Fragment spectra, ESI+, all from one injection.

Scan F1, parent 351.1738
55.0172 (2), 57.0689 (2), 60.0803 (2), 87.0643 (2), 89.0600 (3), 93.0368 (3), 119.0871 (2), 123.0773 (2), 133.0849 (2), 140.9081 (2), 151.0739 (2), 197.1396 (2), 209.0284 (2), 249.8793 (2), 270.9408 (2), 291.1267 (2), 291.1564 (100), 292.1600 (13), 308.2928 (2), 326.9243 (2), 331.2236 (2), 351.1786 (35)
Ion formula probably C17H28NaO6+. Estimated probability 0.52. RT = 6.7 min.
Peak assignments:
  291.1564: C15H24NaO4+ (loss of C2H4O2)
  351.1786: precursor

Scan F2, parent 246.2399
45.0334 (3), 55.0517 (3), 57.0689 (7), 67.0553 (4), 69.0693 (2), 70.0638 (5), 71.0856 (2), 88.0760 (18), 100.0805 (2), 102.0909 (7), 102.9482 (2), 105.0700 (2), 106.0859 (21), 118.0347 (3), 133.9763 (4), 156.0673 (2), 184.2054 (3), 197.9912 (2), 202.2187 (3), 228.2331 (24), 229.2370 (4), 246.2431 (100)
C14H32NO2+; most likely C14H31NO2 as [M+H]+. No structure assigned. Estimated probability 0.80. RT = 6.7 min.
Structure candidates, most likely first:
  2-[decyl(2-hydroxyethyl)amino]ethanol, CCCCCCCCCCN(CCO)CCO as [M+H]+: 0.40
  Myristic acid, CCCCCCCCCCCCCC(=O)O as [M+NH4]+: 0.06
  not listed: 0.54
Peak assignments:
  45.0334: C2H5O+
  57.0689: C4H9+ (loss of C10H23NO2)
  69.0693: C5H9+ (loss of C9H23NO2)
  71.0856: C5H11+ (loss of C9H21NO2)
  88.0760: C4H10NO+ (loss of C10H22O)
  102.0909: C5H12NO+ (loss of C9H20O)
  106.0859: C4H12NO2+ (loss of C10H20)
  184.2054: C12H26N+ (loss of C2H6O2)
  228.2331: C14H30NO+ (loss of H2O)
  246.2431: precursor

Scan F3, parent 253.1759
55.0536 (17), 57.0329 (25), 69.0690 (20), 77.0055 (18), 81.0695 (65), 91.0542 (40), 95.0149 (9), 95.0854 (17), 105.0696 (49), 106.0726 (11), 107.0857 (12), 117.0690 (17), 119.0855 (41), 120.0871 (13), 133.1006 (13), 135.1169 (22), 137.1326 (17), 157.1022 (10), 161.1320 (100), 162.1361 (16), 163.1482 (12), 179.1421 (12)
Ion formula probably C15H25O3+. Estimated probability 0.80. RT = 7.1 min.
Peak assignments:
  55.0536: C4H7+ (loss of C11H18O3)
  57.0329: C3H5O+ (loss of C12H20O2)
  69.0690: C5H9+ (loss of C10H16O3)
  81.0695: C6H9+ (loss of C9H16O3)
  91.0542: C7H7+ (loss of C8H18O3)
  95.0854: C7H11+ (loss of C8H14O3)
  105.0696: C8H9+ (loss of C7H16O3)
  107.0857: C8H11+ (loss of C7H14O3)
  117.0690: C9H9+ (loss of C6H16O3)
  119.0855: C9H11+ (loss of C6H14O3)
  133.1006: C10H13+ (loss of C5H12O3)
  135.1169: C10H15+ (loss of C5H10O3)
  137.1326: C10H17+ (loss of C5H8O3)
  161.1320: C12H17+ (loss of C3H8O3)
  163.1482: C12H19+ (loss of C3H6O3)
  179.1421: C12H19O+ (loss of C3H6O2)

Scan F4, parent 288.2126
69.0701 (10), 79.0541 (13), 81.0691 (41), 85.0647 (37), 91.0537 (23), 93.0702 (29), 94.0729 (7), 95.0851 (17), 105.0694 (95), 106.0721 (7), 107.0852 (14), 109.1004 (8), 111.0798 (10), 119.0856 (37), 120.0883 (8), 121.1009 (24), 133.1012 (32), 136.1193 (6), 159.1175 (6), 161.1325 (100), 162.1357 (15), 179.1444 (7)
By mass alone: 81.0691 C6H9+, 79.0541 C6H7+, 69.0701 C5H9+. No formula scored well. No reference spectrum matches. RT = 7.1 min

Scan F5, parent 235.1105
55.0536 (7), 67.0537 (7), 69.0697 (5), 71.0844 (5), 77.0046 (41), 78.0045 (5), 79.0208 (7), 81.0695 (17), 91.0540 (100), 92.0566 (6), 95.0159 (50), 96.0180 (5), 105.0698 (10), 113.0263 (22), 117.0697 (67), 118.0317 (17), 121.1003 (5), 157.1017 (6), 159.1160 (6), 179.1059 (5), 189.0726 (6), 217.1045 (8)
By mass alone: 159.1160 C12H15+, 157.1017 C12H13+, 117.0697 C9H9+, 105.0698 C8H9+, 91.0540 C7H7+, 81.0695 C6H9+, 69.0697 C5H9+, 67.0537 C5H7+, 55.0536 C4H7+. Often a marker: 91.0540 (benzyl or tropylium); isomers are possible. No formula scored well. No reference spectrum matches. RT = 7.2 min

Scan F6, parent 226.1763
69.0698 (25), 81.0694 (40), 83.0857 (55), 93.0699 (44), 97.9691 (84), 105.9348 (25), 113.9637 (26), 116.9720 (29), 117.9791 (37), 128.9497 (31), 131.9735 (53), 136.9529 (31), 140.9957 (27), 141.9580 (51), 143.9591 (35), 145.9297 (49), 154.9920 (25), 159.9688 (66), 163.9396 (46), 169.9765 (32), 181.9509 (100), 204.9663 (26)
No formula scored well. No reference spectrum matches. RT = 7.3 min

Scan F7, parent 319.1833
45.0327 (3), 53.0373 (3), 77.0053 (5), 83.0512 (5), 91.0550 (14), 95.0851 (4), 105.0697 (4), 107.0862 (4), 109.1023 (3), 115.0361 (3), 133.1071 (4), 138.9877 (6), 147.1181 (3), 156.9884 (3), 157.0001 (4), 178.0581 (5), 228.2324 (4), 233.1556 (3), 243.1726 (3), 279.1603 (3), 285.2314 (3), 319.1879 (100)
By mass alone: 107.0862 C8H11+, 105.0697 C8H9+, 95.0851 C7H11+, 91.0550 C7H7+, 45.0327 C2H5O+. Often a marker: 91.0550 (benzyl or tropylium); isomers are possible. No formula scored well. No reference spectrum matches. RT = 7.4 min

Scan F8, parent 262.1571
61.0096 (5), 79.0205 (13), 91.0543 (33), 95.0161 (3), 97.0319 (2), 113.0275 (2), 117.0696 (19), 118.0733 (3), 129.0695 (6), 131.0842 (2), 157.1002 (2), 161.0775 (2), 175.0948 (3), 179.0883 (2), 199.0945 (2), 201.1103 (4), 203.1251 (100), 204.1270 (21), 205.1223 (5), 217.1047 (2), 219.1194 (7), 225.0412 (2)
By mass alone: 129.0695 C10H9+, 117.0696 C9H9+, 91.0543 C7H7+. Often a marker: 91.0543 (benzyl or tropylium); isomers are possible. No formula scored well. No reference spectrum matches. RT = 7.4 min

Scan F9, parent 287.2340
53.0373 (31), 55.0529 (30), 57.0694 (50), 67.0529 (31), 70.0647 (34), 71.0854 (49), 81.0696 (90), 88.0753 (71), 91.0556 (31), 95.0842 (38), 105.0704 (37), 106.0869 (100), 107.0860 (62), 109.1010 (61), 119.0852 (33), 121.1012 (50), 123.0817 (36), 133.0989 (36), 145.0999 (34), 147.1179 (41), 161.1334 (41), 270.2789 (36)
By mass alone: 121.1012 C9H13+, 109.1010 C8H13+, 107.0860 C8H11+, 106.0869 C4H12NO2+, 88.0753 C4H10NO+, 81.0696 C6H9+, 71.0854 C5H11+, 70.0647 C4H8N+, 57.0694 C4H9+. Often a marker: 70.0647 (proline immonium); isomers are possible. No formula scored well. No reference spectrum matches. RT = 7.6 min

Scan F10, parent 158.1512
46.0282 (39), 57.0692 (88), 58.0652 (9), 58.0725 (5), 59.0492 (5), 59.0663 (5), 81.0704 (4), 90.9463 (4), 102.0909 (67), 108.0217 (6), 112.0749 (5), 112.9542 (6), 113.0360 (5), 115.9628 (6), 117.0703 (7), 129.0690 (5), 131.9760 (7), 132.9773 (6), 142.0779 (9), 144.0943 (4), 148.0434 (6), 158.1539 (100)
No formula scored well. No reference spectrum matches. RT = 7.6 min

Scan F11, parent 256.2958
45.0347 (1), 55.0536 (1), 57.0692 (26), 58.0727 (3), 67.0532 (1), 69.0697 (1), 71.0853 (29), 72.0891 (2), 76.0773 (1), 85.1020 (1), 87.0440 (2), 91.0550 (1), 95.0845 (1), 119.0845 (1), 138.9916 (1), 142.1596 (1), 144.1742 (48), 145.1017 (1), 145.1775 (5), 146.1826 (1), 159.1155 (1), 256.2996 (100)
Ion formula probably C17H38N+. Estimated probability 0.80. RT = 7.6 min.
Peak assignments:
  57.0692: C4H9+ (loss of C13H29N)
  71.0853: C5H11+ (loss of C12H27N)
  144.1742: C9H22N+ (loss of C8H16)
  256.2996: precursor

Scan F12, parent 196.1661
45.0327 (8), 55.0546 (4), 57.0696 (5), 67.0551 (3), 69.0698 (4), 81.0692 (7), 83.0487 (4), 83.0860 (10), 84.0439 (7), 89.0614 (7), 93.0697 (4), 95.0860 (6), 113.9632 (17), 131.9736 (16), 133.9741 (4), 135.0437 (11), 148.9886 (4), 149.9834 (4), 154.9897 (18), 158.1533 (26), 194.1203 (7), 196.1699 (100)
By mass alone: 57.0696 C4H9+, 45.0327 C2H5O+. No formula scored well. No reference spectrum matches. RT = 7.8 min

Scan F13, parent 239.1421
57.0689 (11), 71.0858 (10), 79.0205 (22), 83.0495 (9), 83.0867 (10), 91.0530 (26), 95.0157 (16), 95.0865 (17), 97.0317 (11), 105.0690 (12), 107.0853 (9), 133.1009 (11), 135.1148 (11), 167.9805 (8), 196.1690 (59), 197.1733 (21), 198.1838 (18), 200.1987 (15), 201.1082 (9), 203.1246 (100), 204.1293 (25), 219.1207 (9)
By mass alone: 133.1009 C10H13+, 107.0853 C8H11+, 105.0690 C8H9+, 83.0495 C5H7O+, 71.0858 C5H11+, 57.0689 C4H9+. No formula scored well. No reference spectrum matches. RT = 7.8 min

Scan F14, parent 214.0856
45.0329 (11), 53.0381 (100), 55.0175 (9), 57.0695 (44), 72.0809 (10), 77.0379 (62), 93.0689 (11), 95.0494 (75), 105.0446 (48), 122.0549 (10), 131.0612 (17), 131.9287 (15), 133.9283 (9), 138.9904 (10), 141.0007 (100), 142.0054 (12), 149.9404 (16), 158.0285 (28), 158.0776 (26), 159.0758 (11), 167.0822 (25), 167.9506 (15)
By mass alone: 105.0446 C6H5N2+, 95.0494 C6H7O+, 93.0689 C7H9+, 77.0379 C6H5+, 72.0809 C4H10N+, 57.0695 C4H9+, 55.0175 C3H3O+, 53.0381 C4H5+, 45.0329 C2H5O+. No formula scored well. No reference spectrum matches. RT = 7.9 min

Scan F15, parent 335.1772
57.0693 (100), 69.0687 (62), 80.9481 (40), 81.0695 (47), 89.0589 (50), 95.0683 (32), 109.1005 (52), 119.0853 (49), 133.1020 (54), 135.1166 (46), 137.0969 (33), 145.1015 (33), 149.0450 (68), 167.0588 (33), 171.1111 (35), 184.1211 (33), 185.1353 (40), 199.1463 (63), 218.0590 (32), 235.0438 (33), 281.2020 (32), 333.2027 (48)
By mass alone: 145.1015 C11H13+, 137.0969 C9H13O+, 135.1166 C10H15+, 133.1020 C10H13+, 119.0853 C9H11+, 109.1005 C8H13+, 89.0589 C4H9O2+, 81.0695 C6H9+, 57.0693 C4H9+. Often a marker: 89.0589 (polyethylene glycol unit); isomers are possible. No formula scored well. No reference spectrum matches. RT = 8.0 min

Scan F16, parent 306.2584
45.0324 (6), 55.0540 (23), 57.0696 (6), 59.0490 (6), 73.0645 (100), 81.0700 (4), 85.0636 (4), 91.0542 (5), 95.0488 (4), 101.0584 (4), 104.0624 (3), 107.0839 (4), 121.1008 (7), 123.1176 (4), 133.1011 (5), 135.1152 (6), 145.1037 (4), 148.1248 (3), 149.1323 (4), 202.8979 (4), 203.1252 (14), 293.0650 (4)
By mass alone: 91.0542 C7H7+, 59.0490 C3H7O+, 57.0696 C4H9+, 55.0540 C4H7+. No formula scored well. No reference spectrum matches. RT = 8.1 min

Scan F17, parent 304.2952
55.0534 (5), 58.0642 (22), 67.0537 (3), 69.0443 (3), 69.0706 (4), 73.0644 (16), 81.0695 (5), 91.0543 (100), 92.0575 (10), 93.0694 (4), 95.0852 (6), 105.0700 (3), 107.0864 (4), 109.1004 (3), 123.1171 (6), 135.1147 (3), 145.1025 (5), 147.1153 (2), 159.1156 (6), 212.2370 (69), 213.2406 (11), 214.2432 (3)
Likely Benzododecinium, CCCCCCCCCCCC[N+](C)(C)Cc1ccccc1 or a close isomer (C21H38N, [M]+). Class: Benzene and substituted derivatives. Estimated probability 0.89. RT = 8.2 min.
Structure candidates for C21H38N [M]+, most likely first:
  Benzododecinium, CCCCCCCCCCCC[N+](C)(C)Cc1ccccc1: 0.89
  not listed: 0.11
Peak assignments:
  55.0534: C4H7+
  58.0642: C3H8N+
  69.0706: C5H9+
  81.0695: C6H9+
  91.0543: C7H7+
  95.0852: C7H11+
  123.1171: C9H15+ (loss of C12H23N)
  212.2370: C14H30N+ (loss of C7H8)

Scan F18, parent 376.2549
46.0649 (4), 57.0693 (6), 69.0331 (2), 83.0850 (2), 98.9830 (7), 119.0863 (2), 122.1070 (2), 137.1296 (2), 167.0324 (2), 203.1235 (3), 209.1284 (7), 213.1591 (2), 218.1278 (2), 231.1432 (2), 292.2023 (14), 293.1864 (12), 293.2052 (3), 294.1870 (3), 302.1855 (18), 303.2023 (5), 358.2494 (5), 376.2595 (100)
[M+H]+ of C21H33N3O3; best candidate, uncertain: CC(C)(C)C(=O)Nc1cc(NC(=O)C(C)(C)C)cc(NC(=O)C(C)(C)C)c1. This scan alone may not settle the call. Estimated probability 0.63. RT = 8.3 min.
Structure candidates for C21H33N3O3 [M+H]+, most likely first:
  CC(C)(C)C(=O)Nc1cc(NC(=O)C(C)(C)C)cc(NC(=O)C(C)(C)C)c1: 0.63
  not listed: 0.37
Peak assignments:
  46.0649: C2H8N+
  57.0693: C4H9+
  69.0331: C4H5O+
  83.0850: C6H11+
  119.0863: C9H11+
  209.1284: C11H17N2O2+ (loss of C10H17NO)
  213.1591: C11H21N2O2+ (loss of C10H13NO)
  218.1278: C12H16N3O+ (loss of C9H18O2)
  292.2023: C16H26N3O2+ (loss of C5H8O)
  293.1864: C16H25N2O3+ (loss of C5H9N)
  302.1855: C17H24N3O2+ (loss of C4H10O)
  358.2494: C21H32N3O2+ (loss of H2O)
  376.2595: precursor

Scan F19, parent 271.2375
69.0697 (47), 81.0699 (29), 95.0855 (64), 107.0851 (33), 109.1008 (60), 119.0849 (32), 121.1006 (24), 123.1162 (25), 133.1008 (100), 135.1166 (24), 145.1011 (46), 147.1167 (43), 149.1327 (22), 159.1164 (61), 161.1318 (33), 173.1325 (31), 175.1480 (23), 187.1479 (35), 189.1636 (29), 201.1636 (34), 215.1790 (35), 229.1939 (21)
Ion formula probably C20H31+. Estimated probability 0.80. RT = 8.6 min.
Peak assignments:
  69.0697: C5H9+
  81.0699: C6H9+ (loss of C14H22)
  95.0855: C7H11+ (loss of C13H20)
  107.0851: C8H11+ (loss of C12H20)
  109.1008: C8H13+ (loss of C12H18)
  119.0849: C9H11+ (loss of C11H20)
  121.1006: C9H13+ (loss of C11H18)
  123.1162: C9H15+ (loss of C11H16)
  133.1008: C10H13+ (loss of C10H18)
  135.1166: C10H15+ (loss of C10H16)
  145.1011: C11H13+ (loss of C9H18)
  147.1167: C11H15+ (loss of C9H16)
  149.1327: C11H17+ (loss of C9H14)
  159.1164: C12H15+ (loss of C8H16)
  161.1318: C12H17+ (loss of C8H14)
  173.1325: C13H17+ (loss of C7H14)
  175.1480: C13H19+ (loss of C7H12)
  187.1479: C14H19+ (loss of C6H12)
  189.1636: C14H21+ (loss of C6H10)
  201.1636: C15H21+ (loss of C5H10)
  215.1790: C16H23+ (loss of C4H8)
  229.1939: C17H25+ (loss of C3H6)

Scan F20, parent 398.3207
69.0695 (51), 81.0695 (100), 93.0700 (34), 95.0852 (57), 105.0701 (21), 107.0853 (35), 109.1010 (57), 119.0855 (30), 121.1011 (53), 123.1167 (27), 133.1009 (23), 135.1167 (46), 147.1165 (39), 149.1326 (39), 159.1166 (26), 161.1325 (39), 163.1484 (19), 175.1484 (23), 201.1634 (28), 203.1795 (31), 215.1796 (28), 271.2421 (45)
By mass alone: 163.1484 C12H19+, 161.1325 C12H17+, 159.1166 C12H15+, 149.1326 C11H17+, 147.1165 C11H15+, 135.1167 C10H15+, 133.1009 C10H13+, 123.1167 C9H15+, 121.1011 C9H13+, 119.0855 C9H11+, 109.1010 C8H13+, 107.0853 C8H11+, 105.0701 C8H9+, 95.0852 C7H11+, 93.0700 C7H9+, 81.0695 C6H9+, 69.0695 C5H9+. No formula scored well. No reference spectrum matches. RT = 8.8 min

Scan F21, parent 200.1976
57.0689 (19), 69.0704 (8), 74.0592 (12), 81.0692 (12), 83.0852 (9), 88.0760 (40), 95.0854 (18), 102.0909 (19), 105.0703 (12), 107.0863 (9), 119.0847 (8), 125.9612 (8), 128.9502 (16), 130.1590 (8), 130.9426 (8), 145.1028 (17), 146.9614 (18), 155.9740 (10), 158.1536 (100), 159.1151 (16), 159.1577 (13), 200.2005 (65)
C12H26NO+; most likely C12H25NO as [M+H]+. No structure assigned. Estimated probability 0.84. RT = 8.8 min.
Peak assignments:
  57.0689: C4H9+ (loss of C8H17NO)
  69.0704: C5H9+ (loss of C7H17NO)
  74.0592: C3H8NO+ (loss of C9H18)
  81.0692: C6H9+ (loss of C6H17NO)
  83.0852: C6H11+ (loss of C6H15NO)
  88.0760: C4H10NO+ (loss of C8H16)
  95.0854: C7H11+ (loss of C5H15NO)
  102.0909: C5H12NO+ (loss of C7H14)
  107.0863: C8H11+ (loss of C4H15NO)
  130.1590: C8H20N+ (loss of C4H6O)
  158.1536: C9H20NO+ (loss of C3H6)
  200.2005: precursor

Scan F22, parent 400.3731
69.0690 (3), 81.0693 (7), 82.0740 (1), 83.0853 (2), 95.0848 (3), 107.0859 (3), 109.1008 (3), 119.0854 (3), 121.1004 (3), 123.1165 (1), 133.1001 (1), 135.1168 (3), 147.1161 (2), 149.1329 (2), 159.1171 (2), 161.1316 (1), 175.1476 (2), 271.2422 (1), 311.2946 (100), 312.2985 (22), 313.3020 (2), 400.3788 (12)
Tentatively 2-hydroxyethyl-dimethyl-(2-octadecanoyloxyethyl)azanium, CCCCCCCCCCCCCCCCCC(=O)OCC[N+](C)(C)CCO or a related isomer (C24H50NO3, [M]+). Estimated probability 0.56. RT = 9.0 min.
Structure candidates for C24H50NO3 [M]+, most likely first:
  2-hydroxyethyl-dimethyl-(2-octadecanoyloxyethyl)azanium, CCCCCCCCCCCCCCCCCC(=O)OCC[N+](C)(C)CCO: 0.56
  not listed: 0.44
Peak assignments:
  81.0693: C6H9+
  311.2946: C20H39O2+ (loss of C4H11NO)
  400.3788: precursor

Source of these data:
Organism: Taonia atomaria
Acquired on: LCMS q-Tof
Preparation in this study: Fronds dipped 5 s in methanol; UHPLC (Kinetex phenylhexyl) with Bruker QToF Impact II, positive ESI; XCMS processing.
Run details: material: algal surface extract; extract: methanol, 5 s dip
Title: Taonia atomaria surface metabolome 2017 monitoring
Accession: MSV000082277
